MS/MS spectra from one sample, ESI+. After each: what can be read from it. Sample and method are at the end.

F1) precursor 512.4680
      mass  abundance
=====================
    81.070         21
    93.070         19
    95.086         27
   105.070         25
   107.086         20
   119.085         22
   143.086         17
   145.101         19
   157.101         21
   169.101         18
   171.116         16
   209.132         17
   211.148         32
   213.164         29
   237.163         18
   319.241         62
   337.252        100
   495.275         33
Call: By mass alone: 107.086 C8H11+, 105.070 C8H9+, 95.086 C7H11+, 93.070 C7H9+, 81.070 C6H9+. No formula scored well. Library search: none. Elutes at 5.1 min.

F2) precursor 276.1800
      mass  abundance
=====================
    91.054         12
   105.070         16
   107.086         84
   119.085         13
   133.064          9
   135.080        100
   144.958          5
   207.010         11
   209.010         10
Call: Tentative composition C13H26NO5+. A better scan would help confirm this. Estimated probability 0.79. Elutes at 6.1 min.
Peak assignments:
91.054 = C7H7+ (loss of C6H19NO5)
105.070 = C8H9+ (loss of C5H17NO5)
107.086 = C8H11+ (loss of C5H15NO5)
119.085 = C9H11+ (loss of C4H15NO5)
133.064 = C9H9O+ (loss of C4H17NO4)
135.080 = C9H11O+ (loss of C4H15NO4)

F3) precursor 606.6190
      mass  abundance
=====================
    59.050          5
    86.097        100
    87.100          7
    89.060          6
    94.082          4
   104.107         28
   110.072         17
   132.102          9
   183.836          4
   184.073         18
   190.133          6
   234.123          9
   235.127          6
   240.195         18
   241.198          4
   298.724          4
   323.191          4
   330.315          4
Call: Ranked ion formulas (unconfirmed): C40H80NO2+ (score 0.71, explains 60%). If C40H80NO2+: fragment formulas: 330.315 C23H40N+, 240.195 C14H26NO2+, 132.102 C6H14NO2+, 104.107 C5H14NO+, 86.097 C5H12N+, 59.050 C3H7O+. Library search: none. Elutes at 4.7 min.

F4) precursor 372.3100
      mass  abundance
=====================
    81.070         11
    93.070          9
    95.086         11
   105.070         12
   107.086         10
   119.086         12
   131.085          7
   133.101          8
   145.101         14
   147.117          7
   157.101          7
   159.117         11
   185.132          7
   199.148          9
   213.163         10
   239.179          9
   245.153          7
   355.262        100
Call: The ion is C21H42NO4+. A better scan would help confirm this. Some main peaks are unassigned, so the spectrum may be mixed. Elutes at 5.1 min.

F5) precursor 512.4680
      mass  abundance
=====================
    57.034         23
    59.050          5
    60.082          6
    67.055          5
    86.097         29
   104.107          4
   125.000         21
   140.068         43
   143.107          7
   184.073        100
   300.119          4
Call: By mass alone: 86.097 C5H12N+, 60.082 C3H10N+, 59.050 C3H7O+, 57.034 C3H5O+. No formula scored well. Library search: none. Elutes at 5.8 min.

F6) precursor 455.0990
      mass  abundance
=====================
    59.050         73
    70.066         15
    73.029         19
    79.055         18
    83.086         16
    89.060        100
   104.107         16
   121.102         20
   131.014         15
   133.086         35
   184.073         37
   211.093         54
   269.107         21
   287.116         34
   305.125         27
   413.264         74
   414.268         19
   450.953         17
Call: By mass alone: 121.102 C9H13+, 104.107 C5H14NO+, 89.060 C4H9O2+, 83.086 C6H11+, 79.055 C6H7+, 73.029 C3H5O2+, 70.066 C4H8N+, 59.050 C3H7O+. Possible markers: 104.107 (choline), 89.060 (polyethylene glycol unit). No formula scored well. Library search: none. Elutes at 5.1 min.

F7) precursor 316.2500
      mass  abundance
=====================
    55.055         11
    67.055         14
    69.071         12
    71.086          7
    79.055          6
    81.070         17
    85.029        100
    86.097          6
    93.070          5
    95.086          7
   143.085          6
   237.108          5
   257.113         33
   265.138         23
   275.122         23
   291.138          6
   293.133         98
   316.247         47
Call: The ion is C17H34NO4+. A better scan would help confirm this. Elutes at 5.1 min.

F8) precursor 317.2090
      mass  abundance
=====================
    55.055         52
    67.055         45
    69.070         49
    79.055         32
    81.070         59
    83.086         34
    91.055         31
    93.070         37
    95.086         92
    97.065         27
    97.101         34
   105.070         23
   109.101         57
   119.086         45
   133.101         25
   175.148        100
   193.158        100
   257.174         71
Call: Ion C20H29O3+, likely [M+H]+ of C20H28O3; structure open. A better scan would help confirm this. Estimated probability 0.76. Elutes at 5.5 min.
Peak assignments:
55.055 = C4H7+
67.055 = C5H7+
69.070 = C5H9+
79.055 = C6H7+
81.070 = C6H9+
83.086 = C6H11+
91.055 = C7H7+
93.070 = C7H9+
95.086 = C7H11+
97.065 = C6H9O+
97.101 = C7H13+
105.070 = C8H9+
109.101 = C8H13+
119.086 = C9H11+ (loss of C11H18O3)
133.101 = C10H13+ (loss of C10H16O3)
175.148 = C13H19+ (loss of C7H10O3)
193.158 = C13H21O+ (loss of C7H8O2)

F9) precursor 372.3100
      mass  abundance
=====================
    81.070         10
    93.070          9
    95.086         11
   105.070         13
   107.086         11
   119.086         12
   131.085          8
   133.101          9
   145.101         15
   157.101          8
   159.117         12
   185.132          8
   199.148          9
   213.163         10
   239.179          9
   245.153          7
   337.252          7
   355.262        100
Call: Tentative composition C21H42NO4+. A better scan would help confirm this. Some main peaks are unassigned, so the spectrum may be mixed. Elutes at 5.6 min.

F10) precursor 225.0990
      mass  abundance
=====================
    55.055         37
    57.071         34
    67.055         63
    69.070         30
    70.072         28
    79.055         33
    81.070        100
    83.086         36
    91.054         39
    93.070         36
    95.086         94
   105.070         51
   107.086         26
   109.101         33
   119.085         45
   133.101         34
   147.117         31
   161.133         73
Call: By mass alone: 109.101 C8H13+, 107.086 C8H11+, 105.070 C8H9+, 95.086 C7H11+, 93.070 C7H9+, 91.054 C7H7+, 83.086 C6H11+, 81.070 C6H9+, 79.055 C6H7+, 69.070 C5H9+, 67.055 C5H7+, 57.071 C4H9+, 55.055 C4H7+. Possible markers: 91.054 (benzyl or tropylium). No formula scored well. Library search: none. Elutes at 4.5 min.

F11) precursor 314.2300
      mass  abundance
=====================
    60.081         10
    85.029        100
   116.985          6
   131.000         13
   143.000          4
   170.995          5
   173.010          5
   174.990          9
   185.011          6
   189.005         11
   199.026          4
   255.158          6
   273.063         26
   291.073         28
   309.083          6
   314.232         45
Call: Tentative composition C17H32NO4+. Estimated probability 0.78. Elutes at 4.7 min.
Peak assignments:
60.081 = C3H10N+
85.029 = C4H5O2+
255.158 = C14H23O4+ (loss of C3H9N)
314.232 = C17H32NO4+ precursor

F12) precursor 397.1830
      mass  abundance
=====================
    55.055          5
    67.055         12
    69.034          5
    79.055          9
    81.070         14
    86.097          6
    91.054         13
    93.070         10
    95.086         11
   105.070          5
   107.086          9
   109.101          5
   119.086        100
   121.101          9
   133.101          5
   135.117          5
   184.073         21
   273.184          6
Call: Ion C18H30NaO8+, likely [M+Na]+ of C18H30O8; structure open. A better scan would help confirm this. Estimated probability 0.80. Elutes at 6.1 min.
Peak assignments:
55.055 = C4H7+
67.055 = C5H7+
69.034 = C4H5O+
79.055 = C6H7+
81.070 = C6H9+
91.054 = C7H7+
93.070 = C7H9+
95.086 = C7H11+
105.070 = C8H9+
107.086 = C8H11+
109.101 = C8H13+
119.086 = C9H11+
121.101 = C9H13+
133.101 = C10H13+
135.117 = C10H15+
273.184 = C16H26NaO2+ (loss of C2H4O6)

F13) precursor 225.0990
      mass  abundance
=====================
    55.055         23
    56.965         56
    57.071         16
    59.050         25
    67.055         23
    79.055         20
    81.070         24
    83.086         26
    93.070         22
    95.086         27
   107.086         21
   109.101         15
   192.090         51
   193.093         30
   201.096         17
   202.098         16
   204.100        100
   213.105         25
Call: By mass alone: 109.101 C8H13+, 95.086 C7H11+, 93.070 C7H9+, 83.086 C6H11+, 81.070 C6H9+, 79.055 C6H7+, 67.055 C5H7+, 59.050 C3H7O+, 57.071 C4H9+, 55.055 C4H7+. No formula scored well. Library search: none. Elutes at 5.7 min.

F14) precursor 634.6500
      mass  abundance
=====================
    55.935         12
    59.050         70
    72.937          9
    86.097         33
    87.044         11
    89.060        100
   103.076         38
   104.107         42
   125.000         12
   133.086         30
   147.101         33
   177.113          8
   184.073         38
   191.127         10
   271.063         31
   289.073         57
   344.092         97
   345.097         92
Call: By mass alone: 104.107 C5H14NO+, 89.060 C4H9O2+, 87.044 C4H7O2+, 86.097 C5H12N+, 59.050 C3H7O+. Possible markers: 104.107 (choline), 89.060 (polyethylene glycol unit). No formula scored well. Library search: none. Elutes at 4.5 min.

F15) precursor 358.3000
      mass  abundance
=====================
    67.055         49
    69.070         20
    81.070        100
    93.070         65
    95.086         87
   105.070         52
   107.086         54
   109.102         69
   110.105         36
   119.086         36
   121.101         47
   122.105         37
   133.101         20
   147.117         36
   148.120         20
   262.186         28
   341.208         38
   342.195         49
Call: By mass alone: 119.086 C9H11+, 109.102 C8H13+, 107.086 C8H11+, 105.070 C8H9+, 95.086 C7H11+, 93.070 C7H9+, 81.070 C6H9+, 69.070 C5H9+, 67.055 C5H7+. No formula scored well. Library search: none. Elutes at 5.9 min.

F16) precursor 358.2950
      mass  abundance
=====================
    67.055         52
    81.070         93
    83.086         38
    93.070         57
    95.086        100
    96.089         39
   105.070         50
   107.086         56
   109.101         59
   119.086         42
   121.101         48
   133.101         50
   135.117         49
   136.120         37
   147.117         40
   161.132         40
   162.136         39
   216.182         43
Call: Tentative composition C20H40NO4+. A better scan would help confirm this. Estimated probability 0.75. Elutes at 5.5 min.
Peak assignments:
67.055 = C5H7+
81.070 = C6H9+
83.086 = C6H11+
93.070 = C7H9+
95.086 = C7H11+
105.070 = C8H9+
107.086 = C8H11+
109.101 = C8H13+
119.086 = C9H11+
121.101 = C9H13+
133.101 = C10H13+
135.117 = C10H15+
147.117 = C11H15+
161.132 = C12H17+ (loss of C8H23NO4)

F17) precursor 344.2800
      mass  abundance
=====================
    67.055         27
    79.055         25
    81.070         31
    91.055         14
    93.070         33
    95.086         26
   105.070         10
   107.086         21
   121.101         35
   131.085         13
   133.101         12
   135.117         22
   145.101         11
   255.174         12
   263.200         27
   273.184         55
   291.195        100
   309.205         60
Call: The ion is C19H38NO4+. A better scan would help confirm this. Estimated probability 0.95. Elutes at 5.7 min.
Peak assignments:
67.055 = C5H7+
79.055 = C6H7+
81.070 = C6H9+
91.055 = C7H7+
93.070 = C7H9+
95.086 = C7H11+
105.070 = C8H9+
107.086 = C8H11+
121.101 = C9H13+
131.085 = C10H11+
133.101 = C10H13+
135.117 = C10H15+
145.101 = C11H13+ (loss of C8H25NO4)
263.200 = C17H27O2+ (loss of C2H11NO2)

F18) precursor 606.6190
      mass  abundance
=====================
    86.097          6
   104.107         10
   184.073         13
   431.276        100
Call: By mass alone: 104.107 C5H14NO+, 86.097 C5H12N+. No formula scored well. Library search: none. Elutes at 5.1 min.

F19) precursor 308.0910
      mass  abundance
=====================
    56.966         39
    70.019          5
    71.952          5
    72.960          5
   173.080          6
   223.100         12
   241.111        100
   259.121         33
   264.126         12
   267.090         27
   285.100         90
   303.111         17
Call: Likely metal adduct ion. Estimated probability 0.63. Elutes at 4.9 min.

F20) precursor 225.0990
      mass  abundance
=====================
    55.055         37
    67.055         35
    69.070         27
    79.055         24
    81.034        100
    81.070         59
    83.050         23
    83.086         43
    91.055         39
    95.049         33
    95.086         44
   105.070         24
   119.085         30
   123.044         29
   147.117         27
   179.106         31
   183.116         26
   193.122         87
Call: By mass alone: 105.070 C8H9+, 95.086 C7H11+, 91.055 C7H7+, 83.086 C6H11+, 81.070 C6H9+, 79.055 C6H7+, 69.070 C5H9+, 67.055 C5H7+, 55.055 C4H7+. Possible markers: 91.055 (benzyl or tropylium). No formula scored well. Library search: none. Elutes at 5.1 min.

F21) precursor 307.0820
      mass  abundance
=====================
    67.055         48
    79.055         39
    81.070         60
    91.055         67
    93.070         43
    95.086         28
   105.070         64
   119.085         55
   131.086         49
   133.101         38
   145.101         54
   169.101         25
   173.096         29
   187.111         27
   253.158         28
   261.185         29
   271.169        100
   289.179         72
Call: Tentative composition C16H11N4O3+. This spectrum alone may not be enough to confirm it. Elutes at 5.5 min.

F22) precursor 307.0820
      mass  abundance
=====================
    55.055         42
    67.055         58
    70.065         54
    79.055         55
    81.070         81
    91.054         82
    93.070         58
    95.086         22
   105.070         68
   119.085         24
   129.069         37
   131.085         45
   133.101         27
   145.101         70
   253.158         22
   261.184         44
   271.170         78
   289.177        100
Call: By mass alone: 133.101 C10H13+, 95.086 C7H11+, 93.070 C7H9+, 91.054 C7H7+, 81.070 C6H9+, 79.055 C6H7+, 70.065 C4H8N+, 67.055 C5H7+, 55.055 C4H7+. Possible markers: 91.054 (benzyl or tropylium), 70.065 (proline immonium). No formula scored well. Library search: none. Elutes at 4.7 min.

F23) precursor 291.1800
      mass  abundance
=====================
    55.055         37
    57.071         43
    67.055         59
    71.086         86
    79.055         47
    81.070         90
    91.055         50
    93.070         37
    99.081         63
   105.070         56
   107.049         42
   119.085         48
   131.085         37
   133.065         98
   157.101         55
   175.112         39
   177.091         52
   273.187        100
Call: Ion C14H27O6+, likely [M+H]+ of C14H26O6; structure open. A better scan would help confirm this. Estimated probability 0.92. Elutes at 4.8 min.
Structure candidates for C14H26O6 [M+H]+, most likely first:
6-[2-(2-butoxyethoxy)ethoxy]-6-oxohexanoic acid, CCCCOCCOCCOC(=O)CCCCC(=O)O (42%)
not listed (58%)
Peak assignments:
55.055 = C4H7+
57.071 = C4H9+
67.055 = C5H7+
71.086 = C5H11+
79.055 = C6H7+
81.070 = C6H9+
91.055 = C7H7+
93.070 = C7H9+ (loss of C7H18O6)
99.081 = C6H11O+ (loss of C8H16O5)
105.070 = C8H9+ (loss of C6H18O6)
107.049 = C7H7O+ (loss of C7H20O5)
119.085 = C9H11+ (loss of C5H16O6)
131.085 = C10H11+ (loss of C4H16O6)
133.065 = C9H9O+ (loss of C5H18O5)
157.101 = C12H13+ (loss of C2H14O6)
175.112 = C12H15O+ (loss of C2H12O5)
177.091 = C11H13O2+ (loss of C3H14O4)

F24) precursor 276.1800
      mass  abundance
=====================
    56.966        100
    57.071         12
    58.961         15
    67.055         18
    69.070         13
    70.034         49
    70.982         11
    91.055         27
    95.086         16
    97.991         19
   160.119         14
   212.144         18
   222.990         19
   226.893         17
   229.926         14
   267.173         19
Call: By mass alone: 95.086 C7H11+, 91.055 C7H7+, 69.070 C5H9+, 67.055 C5H7+, 57.071 C4H9+. Possible markers: 91.055 (benzyl or tropylium). No formula scored well. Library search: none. Elutes at 4.6 min.

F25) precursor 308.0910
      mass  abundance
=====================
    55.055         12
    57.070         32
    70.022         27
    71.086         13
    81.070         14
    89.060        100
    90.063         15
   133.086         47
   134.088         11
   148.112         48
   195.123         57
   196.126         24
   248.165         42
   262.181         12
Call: Tentative composition C16H15NNaO4+. Another ion of the same compound would help confirm this. Elutes at 6.0 min.

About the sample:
Source: Papio
Instrument: Q Exactive
Preparation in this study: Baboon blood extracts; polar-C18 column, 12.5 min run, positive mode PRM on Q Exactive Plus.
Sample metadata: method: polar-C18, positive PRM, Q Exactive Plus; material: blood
Data set: Massive UTEP BB Pos PRM 04192019
MassIVE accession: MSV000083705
